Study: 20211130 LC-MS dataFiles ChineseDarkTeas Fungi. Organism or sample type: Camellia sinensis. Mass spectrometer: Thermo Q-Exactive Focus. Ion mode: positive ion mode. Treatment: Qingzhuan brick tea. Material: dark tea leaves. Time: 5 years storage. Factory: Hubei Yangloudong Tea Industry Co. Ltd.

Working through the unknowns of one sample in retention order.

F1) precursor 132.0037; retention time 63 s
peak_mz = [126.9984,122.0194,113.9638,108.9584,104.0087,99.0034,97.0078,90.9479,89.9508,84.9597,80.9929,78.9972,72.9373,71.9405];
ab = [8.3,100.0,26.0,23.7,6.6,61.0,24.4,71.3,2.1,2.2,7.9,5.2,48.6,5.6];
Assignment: Likely inorganic or metal-containing ion. Estimated probability 0.80.

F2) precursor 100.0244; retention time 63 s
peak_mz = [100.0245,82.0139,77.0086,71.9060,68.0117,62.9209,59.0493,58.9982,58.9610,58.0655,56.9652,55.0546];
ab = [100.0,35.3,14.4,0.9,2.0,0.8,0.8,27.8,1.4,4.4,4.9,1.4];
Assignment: Reads as magnesium adduct ion (MgC2H6NO2+). A better scan would help confirm this. Estimated probability 0.86.

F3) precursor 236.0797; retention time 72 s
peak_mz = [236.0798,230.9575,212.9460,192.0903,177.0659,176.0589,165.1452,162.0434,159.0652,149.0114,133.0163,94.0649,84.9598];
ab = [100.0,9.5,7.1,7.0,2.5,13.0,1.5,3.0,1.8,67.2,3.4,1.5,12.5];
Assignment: Tentatively Hercynine, C[N+](C)(C)C(Cc1cnc[nH]1)C(=O)[O-] (C9H15N3O2, [M+K]+). Likely class: Carboxylic acids and derivatives. This ion alone may not settle the call. Estimated probability 0.59.
Peaks:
  133.0163 C5H6KN2+ (C4H9NO2 lost)
  149.0114 C5H6KN2O+ (C4H9NO lost)
  162.0434 C6H9KN3+ (C3H6O2 lost)
  176.0589 C7H11KN3+ (C2H4O2 lost)
  192.0903 C8H15KN3+ (CO2 lost)
  236.0798 C9H15KN3O2+ precursor

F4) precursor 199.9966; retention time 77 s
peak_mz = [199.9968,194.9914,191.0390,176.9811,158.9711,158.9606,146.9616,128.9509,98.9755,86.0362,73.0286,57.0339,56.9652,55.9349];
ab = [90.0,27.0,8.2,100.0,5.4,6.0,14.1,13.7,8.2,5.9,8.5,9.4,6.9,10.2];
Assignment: Reads as iron adduct ion (FeC2H9N4O2Na+). Estimated probability 0.93.

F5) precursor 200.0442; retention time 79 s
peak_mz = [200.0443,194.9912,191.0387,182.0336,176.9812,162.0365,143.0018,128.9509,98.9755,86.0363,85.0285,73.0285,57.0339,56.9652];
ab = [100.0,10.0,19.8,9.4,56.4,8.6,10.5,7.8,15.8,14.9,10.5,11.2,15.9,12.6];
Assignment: Losses from the precursor: H2O to 182.0336. Fragments with one fitting formula: 57.0339 C3H5O+.

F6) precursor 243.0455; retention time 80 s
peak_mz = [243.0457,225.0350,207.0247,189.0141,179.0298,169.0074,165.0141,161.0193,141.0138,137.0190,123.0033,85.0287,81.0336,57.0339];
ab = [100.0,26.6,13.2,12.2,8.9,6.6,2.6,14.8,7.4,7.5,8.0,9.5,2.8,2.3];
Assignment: Losses from the precursor: H2O to 225.0350, 2 H2O to 207.0247, 3 H2O to 189.0141, CH2O2 + H2O to 179.0298. Fragments with one fitting formula: 85.0287 C4H5O2+, 57.0339 C3H5O+.

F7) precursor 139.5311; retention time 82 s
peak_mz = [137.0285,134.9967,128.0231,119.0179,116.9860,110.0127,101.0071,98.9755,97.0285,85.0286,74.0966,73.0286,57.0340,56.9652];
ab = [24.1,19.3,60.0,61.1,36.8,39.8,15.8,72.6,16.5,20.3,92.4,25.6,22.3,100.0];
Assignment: Unassigned.

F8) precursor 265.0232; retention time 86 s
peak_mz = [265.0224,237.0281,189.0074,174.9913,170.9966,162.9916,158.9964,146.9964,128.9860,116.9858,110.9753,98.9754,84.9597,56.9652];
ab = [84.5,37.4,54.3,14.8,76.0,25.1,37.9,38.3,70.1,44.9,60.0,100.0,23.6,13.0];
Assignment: Reads as calcium adduct ion (CaC7H13O8+). Estimated probability 0.97.

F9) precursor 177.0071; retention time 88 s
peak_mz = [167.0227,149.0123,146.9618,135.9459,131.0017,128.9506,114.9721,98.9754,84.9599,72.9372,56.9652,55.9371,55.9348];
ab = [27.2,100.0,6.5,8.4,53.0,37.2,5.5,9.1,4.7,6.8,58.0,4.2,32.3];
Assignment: Likely inorganic or metal-containing ion. Estimated probability 0.80.

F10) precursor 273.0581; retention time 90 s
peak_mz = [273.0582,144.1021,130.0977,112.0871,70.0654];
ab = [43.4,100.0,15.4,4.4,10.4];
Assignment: Fragments with one fitting formula: 70.0654 C4H8N+.

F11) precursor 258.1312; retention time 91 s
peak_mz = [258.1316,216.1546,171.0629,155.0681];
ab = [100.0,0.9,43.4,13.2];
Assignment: C10H21NNaO5+; most likely C10H21NO5 as [M+Na]+. No structure assigned. Estimated probability 0.79.
Peaks:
  155.0681 C6H12NaO3+ (C4H9NO2 lost)
  171.0629 C6H12NaO4+ (C4H9NO lost)
  258.1316 C10H21NNaO5+ precursor

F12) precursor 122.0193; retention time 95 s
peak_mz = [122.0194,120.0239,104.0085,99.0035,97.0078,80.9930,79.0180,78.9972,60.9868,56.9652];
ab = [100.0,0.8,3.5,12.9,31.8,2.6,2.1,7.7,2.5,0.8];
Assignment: Losses from the precursor: H2O to 104.0085.

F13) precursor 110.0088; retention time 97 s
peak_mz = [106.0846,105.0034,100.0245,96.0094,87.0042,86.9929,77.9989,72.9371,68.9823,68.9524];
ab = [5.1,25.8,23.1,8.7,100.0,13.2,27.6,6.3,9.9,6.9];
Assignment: Reads as magnesium adduct ion (MgC3H4NO2+). Estimated probability 0.67.

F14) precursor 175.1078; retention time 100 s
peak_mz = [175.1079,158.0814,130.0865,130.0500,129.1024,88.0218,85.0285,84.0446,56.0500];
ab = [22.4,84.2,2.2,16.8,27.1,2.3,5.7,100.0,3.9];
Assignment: [M+H]+ of C7H14N2O3, probably Theanine, CCNC(=O)CCC(N)C(=O)O. Likely class: Carboxylic acids and derivatives. Estimated probability 0.88.
Ranked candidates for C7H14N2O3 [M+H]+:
  Theanine, CCNC(=O)CCC(N)C(=O)O, p=0.88
  other, p=0.12
Peaks:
  84.0446 C4H6NO+ (C3H9NO2 lost)
  85.0285 C4H5O2+ (C3H10N2O lost)
  129.1024 C6H13N2O+ (CH2O2 lost)
  130.0500 C5H8NO3+ (C2H7N lost)
  158.0814 C7H12NO3+ (NH3 lost)
  175.1079 C7H15N2O3+ precursor

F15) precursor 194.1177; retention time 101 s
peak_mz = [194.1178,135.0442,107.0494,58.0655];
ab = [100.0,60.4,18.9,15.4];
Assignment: Tentatively (4-carboxyphenyl)methyl-trimethylazanium, C[N+](C)(C)Cc1ccc(C(=O)O)cc1 or a related isomer (C11H16NO2, [M]+). Estimated probability 0.52.
Ranked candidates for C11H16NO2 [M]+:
  (4-carboxyphenyl)methyl-trimethylazanium, C[N+](C)(C)Cc1ccc(C(=O)O)cc1, p=0.35
  (3-carboxyphenyl)methyl-trimethylazanium, C[N+](C)(C)Cc1cccc(C(=O)O)c1, p=0.06
  other, p=0.59
Peaks:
  58.0655 C3H8N+ (C8H8O2 lost)
  107.0494 C7H7O+ (C4H9NO lost)
  135.0442 C8H7O2+ (C3H9N lost)
  194.1178 C11H16NO2+ precursor

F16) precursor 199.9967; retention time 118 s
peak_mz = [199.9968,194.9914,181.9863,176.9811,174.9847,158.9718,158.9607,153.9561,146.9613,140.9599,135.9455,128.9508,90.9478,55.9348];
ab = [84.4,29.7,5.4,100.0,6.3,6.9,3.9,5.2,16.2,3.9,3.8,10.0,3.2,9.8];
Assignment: Likely inorganic or metal-containing ion. Estimated probability 0.80.

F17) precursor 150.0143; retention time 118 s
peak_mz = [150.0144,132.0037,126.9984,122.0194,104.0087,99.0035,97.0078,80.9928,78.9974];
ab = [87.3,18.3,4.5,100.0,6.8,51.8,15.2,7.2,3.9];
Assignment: Losses from the precursor: H2O to 132.0037, CO to 122.0194.

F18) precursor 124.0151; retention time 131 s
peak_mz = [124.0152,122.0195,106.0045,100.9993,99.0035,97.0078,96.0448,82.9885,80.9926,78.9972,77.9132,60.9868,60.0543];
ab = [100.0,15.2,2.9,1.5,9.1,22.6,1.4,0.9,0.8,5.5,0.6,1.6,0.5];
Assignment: Losses from the precursor: H2O to 106.0045.

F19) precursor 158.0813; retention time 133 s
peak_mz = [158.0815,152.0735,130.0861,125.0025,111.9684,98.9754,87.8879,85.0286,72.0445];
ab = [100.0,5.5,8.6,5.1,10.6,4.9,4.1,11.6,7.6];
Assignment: Tentative composition C7H12NO3+.

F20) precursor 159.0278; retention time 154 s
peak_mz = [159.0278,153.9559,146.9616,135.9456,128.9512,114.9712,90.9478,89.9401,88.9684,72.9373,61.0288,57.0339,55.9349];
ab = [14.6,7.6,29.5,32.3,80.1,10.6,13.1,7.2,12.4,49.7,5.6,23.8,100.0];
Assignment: Likely inorganic or metal-containing ion. Estimated probability 0.80.

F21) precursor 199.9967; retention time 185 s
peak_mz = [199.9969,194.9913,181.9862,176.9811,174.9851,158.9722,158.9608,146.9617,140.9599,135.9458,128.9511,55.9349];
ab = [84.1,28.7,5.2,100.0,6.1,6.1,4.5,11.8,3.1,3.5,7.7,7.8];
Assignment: Likely inorganic or metal-containing ion. Estimated probability 0.80.

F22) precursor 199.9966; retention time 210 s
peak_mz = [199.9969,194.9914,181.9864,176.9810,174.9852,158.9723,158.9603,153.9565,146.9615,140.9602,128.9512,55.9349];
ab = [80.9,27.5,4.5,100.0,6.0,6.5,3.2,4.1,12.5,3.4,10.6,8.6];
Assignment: Likely inorganic or metal-containing ion. Estimated probability 0.80.

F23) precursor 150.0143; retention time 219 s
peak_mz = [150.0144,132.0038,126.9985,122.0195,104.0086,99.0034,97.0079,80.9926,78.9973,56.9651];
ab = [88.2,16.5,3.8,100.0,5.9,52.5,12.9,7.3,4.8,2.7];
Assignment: Losses from the precursor: H2O to 132.0038, CO to 122.0195.

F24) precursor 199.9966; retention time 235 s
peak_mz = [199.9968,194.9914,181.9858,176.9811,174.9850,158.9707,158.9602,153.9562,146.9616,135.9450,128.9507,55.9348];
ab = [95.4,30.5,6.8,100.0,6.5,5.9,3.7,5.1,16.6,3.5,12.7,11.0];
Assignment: Likely inorganic or metal-containing ion. Estimated probability 0.80.

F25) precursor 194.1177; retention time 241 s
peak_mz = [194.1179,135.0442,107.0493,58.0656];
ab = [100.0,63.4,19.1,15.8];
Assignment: C11H16NO2+; most likely C11H16NO2 as [M]+. No structure assigned. Estimated probability 0.88.
Ranked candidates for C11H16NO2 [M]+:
  (4-carboxyphenyl)methyl-trimethylazanium, C[N+](C)(C)Cc1ccc(C(=O)O)cc1, p=0.52
  (3-carboxyphenyl)methyl-trimethylazanium, C[N+](C)(C)Cc1cccc(C(=O)O)c1, p=0.06
  other, p=0.42
Peaks:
  58.0656 C3H8N+ (C8H8O2 lost)
  107.0493 C7H7O+ (C4H9NO lost)
  135.0442 C8H7O2+ (C3H9N lost)
  194.1179 C11H16NO2+ precursor

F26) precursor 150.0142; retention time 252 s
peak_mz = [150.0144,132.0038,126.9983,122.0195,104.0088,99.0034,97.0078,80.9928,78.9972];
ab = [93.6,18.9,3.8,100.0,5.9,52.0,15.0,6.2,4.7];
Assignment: Losses from the precursor: H2O to 132.0038, CO to 122.0195.

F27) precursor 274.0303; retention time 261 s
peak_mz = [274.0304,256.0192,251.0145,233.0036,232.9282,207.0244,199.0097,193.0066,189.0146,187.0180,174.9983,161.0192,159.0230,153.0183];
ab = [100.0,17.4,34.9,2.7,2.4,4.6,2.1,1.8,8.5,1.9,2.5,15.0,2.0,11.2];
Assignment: Reads as calcium adduct ion (CaC8H14N2O4S+). Estimated probability 0.72.

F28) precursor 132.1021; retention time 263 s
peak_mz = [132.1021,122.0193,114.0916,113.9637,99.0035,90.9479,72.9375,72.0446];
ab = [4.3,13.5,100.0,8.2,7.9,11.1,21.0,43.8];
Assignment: Tentatively 4-hydroxy-N,N-dimethylbutanamide, CN(C)C(=O)CCCO or a related isomer (C6H13NO2, [M+H]+). Estimated probability 0.55.
Ranked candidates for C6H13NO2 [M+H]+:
  4-hydroxy-N,N-dimethylbutanamide, CN(C)C(=O)CCCO, p=0.55
  3-hydroxy-N,N-dimethylbutanamide, CC(O)CC(=O)N(C)C, p=0.04
  N-ethyl-3-hydroxybutanamide, CCNC(=O)CC(C)O, p=0.03
  other, p=0.38
Peaks:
  72.0446 C3H6NO+ (C3H8O lost)
  114.0916 C6H12NO+ (H2O lost)
  132.1021 C6H14NO2+ precursor

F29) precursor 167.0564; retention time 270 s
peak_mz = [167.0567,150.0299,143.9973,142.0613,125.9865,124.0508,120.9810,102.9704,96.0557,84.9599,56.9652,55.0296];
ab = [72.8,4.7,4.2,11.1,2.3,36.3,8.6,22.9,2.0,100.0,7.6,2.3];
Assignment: C6H7N4O2+; most likely C6H6N4O2 as [M+H]+. No structure assigned. Much of the strong signal is not assigned to this ion.
